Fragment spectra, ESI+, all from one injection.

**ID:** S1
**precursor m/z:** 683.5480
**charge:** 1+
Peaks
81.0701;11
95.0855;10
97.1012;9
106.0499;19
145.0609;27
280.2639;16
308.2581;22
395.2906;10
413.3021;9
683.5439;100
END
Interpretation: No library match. Tentative formulas, best first: C39H76N2O5P+ (96% of fragment height). By mass alone: 145.0609 C5H9N2O3+, 106.0499 C3H8NO3+, 97.1012 C7H13+, 95.0855 C7H11+, 81.0701 C6H9+. Elutes at 458 s.

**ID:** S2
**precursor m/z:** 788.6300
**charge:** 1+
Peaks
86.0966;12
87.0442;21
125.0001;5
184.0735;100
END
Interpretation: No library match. Formula: undetermined. By mass alone: 87.0442 C4H7O2+, 86.0966 C5H12N+. Elutes at 458 s.

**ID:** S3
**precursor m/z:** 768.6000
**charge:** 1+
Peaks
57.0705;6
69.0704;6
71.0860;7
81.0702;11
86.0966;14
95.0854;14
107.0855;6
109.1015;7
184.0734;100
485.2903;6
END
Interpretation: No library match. Formula: undetermined. By mass alone: 109.1015 C8H13+, 107.0855 C8H11+, 95.0854 C7H11+, 86.0966 C5H12N+, 81.0702 C6H9+, 71.0860 C5H11+, 69.0704 C5H9+, 57.0705 C4H9+. Elutes at 459 s.

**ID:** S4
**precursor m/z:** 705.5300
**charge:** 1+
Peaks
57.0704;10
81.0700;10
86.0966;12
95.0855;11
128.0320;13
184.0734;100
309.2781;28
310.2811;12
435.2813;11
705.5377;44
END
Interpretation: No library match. Formula: undetermined. By mass alone: 95.0855 C7H11+, 86.0966 C5H12N+, 81.0700 C6H9+, 57.0704 C4H9+. Elutes at 459 s.

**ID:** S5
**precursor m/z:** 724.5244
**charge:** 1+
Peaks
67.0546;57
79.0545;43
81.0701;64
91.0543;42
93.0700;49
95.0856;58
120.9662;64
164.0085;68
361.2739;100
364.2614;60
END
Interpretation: Ion formula probably C41H75NO7P+. Class: Glycerophospholipids. A better scan would help confirm this. Elutes at 460 s.

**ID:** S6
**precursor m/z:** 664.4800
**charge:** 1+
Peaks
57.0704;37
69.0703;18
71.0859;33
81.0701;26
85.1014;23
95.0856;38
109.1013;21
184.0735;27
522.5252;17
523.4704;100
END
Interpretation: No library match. Tentative formulas, best first: C38H66NO8+ (91% of fragment height); C35H70NO8S+ (95% of fragment height). The first would be C38H65NO8 as [M+H]+. Assuming C38H66NO8+: assigned ions: 523.4704 C33H63O4+, 95.0856 C7H11+. Elutes at 461 s.

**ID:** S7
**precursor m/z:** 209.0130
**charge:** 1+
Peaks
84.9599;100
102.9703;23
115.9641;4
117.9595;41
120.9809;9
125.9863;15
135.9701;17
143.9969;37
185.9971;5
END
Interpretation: Reads as inorganic or metal-containing ion. Elutes at 463 s.

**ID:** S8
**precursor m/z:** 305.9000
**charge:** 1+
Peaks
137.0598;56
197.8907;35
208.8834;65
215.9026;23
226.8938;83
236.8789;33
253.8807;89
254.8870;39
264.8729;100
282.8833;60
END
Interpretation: Reads as inorganic or metal-containing ion. Elutes at 475 s.

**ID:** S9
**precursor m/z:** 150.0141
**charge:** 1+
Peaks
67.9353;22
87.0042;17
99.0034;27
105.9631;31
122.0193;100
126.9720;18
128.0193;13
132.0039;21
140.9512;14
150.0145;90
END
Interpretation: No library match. Formula: undetermined. Losses from the precursor: H2O to 132.0039, CO to 122.0193. Elutes at 478 s.

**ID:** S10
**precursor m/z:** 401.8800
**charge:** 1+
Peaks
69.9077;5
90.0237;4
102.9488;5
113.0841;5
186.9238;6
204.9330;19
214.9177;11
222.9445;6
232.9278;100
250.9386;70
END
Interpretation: Reads as inorganic or metal-containing ion. Elutes at 484 s.

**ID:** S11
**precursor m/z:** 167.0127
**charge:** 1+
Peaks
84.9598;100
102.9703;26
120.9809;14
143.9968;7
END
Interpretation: Reads as inorganic or metal-containing ion. Elutes at 487 s.

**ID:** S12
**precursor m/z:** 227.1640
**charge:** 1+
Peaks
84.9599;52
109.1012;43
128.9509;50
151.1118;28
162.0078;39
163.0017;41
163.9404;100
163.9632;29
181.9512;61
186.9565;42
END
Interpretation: Peaks explained: 151.1118 C10H15O+, 109.1012 C8H13+. Ion formula probably C13H23O3+. Much of the strong signal is not assigned to this ion. Elutes at 489 s.

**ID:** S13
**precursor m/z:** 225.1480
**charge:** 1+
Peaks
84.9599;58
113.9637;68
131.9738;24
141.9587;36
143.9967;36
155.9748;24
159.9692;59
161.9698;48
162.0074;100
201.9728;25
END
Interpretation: Ion formula probably C13H21O3+. A better scan would help confirm this. Much of the strong signal is not assigned to this ion. Elutes at 491 s.

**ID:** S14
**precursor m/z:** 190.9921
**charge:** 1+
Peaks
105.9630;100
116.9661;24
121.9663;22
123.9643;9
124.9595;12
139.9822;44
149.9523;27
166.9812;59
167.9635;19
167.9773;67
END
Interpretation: Reads as inorganic or metal-containing ion. Elutes at 495 s.

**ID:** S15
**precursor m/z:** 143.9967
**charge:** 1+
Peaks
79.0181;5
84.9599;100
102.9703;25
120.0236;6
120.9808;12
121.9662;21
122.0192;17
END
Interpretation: Reads as inorganic or metal-containing ion. Elutes at 497 s.

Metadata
Organism or sample type: Homo sapiens
Mass spectrometer: Q Exactive
Method: C18 positive ESI, Q Exactive
Material: oral cavity
Extract: ethanol-water (9:1)
Clinical group: healthy
Study: Amerindians UrbanizationGradient
